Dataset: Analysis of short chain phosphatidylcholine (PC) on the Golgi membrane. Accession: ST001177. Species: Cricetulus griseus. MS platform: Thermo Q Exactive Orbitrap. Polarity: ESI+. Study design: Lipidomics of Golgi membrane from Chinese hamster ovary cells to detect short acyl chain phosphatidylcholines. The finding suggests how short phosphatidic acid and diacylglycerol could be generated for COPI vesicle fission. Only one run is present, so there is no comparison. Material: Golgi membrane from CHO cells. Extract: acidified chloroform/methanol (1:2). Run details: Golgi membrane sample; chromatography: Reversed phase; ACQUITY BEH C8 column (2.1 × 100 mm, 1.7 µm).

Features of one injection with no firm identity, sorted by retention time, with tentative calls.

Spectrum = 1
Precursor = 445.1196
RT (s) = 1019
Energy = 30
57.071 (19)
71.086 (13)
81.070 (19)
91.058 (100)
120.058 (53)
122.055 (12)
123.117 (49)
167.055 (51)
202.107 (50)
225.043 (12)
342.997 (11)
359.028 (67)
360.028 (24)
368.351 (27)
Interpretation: Tentatively alacepril, CC(=O)SCC(C)C(=O)N1CCCC1C(=O)NC(Cc1ccccc1)C(=O)O or a related isomer (C20H26N2O5S, [M+K]+).
Candidates for C20H26N2O5S [M+K]+, with the chance of each: alacepril, CC(=O)SCC(C)C(=O)N1CCCC1C(=O)NC(Cc1ccccc1)C(=O)O 0.58 | not listed 0.42
Peak assignments: 57.071 C4H9+ | 71.086 C5H11+ | 81.070 C6H9+ | 91.058 C4H11S+ | 120.058 C8H8O+• | 202.107 C9H16NO4+ | 225.043 C11H10KN2O+

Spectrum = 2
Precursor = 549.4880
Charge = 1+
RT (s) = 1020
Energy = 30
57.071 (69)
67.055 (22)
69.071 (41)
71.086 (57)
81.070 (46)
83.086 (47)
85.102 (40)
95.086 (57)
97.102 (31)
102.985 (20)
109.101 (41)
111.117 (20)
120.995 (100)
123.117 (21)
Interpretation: Composition C35H65O4+; not identified further. Likely class: Glycerolipids.
Peak assignments: 57.071 C4H9+ | 67.055 C5H7+ | 69.071 C5H9+ | 71.086 C5H11+ | 81.070 C6H9+ | 83.086 C6H11+ | 85.102 C6H13+ | 95.086 C7H11+ | 97.102 C7H13+ | 109.101 C8H13+ | 111.117 C8H15+

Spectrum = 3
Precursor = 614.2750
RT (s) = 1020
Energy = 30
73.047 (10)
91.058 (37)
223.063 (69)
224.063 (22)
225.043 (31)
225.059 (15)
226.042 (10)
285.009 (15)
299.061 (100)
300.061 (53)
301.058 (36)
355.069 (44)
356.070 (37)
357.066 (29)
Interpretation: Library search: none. No confident formula. The spectrum may be mixed.

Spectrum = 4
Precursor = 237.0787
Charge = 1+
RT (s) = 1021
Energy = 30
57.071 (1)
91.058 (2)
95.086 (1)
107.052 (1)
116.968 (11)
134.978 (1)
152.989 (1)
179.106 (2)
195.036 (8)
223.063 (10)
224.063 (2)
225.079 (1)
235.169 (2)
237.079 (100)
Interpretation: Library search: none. No confident formula. By mass alone: 95.086 C7H11+.

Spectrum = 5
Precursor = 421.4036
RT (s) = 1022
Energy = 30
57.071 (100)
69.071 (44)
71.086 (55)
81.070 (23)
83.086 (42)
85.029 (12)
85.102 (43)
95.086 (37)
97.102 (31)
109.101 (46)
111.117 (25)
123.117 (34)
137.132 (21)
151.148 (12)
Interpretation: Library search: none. No confident formula. By mass alone: 151.148 C11H19+, 137.132 C10H17+, 111.117 C8H15+, 109.101 C8H13+, 97.102 C7H13+, 95.086 C7H11+, 85.102 C6H13+, 85.029 C4H5O2+, 83.086 C6H11+, 81.070 C6H9+, 71.086 C5H11+, 69.071 C5H9+.

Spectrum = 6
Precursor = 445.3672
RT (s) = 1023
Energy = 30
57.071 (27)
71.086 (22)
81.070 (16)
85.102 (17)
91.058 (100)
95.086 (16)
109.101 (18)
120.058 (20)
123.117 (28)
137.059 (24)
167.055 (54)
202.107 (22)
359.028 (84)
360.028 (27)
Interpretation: Tentative composition C29H49O3+. Much of the strong signal is not assigned to this ion. The spectrum may be mixed.

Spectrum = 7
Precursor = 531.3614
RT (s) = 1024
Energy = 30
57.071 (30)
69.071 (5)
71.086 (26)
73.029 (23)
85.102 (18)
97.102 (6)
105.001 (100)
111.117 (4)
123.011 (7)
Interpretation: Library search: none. No confident formula. By mass alone: 97.102 C7H13+, 85.102 C6H13+, 73.029 C3H5O2+, 71.086 C5H11+, 69.071 C5H9+. The spectrum may be mixed.

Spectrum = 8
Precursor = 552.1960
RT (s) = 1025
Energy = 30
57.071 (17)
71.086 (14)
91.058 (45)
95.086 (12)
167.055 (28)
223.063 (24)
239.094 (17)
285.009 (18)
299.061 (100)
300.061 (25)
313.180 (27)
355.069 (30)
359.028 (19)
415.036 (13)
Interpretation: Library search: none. No confident formula. By mass alone: 95.086 C7H11+, 71.086 C5H11+. The spectrum may be mixed.
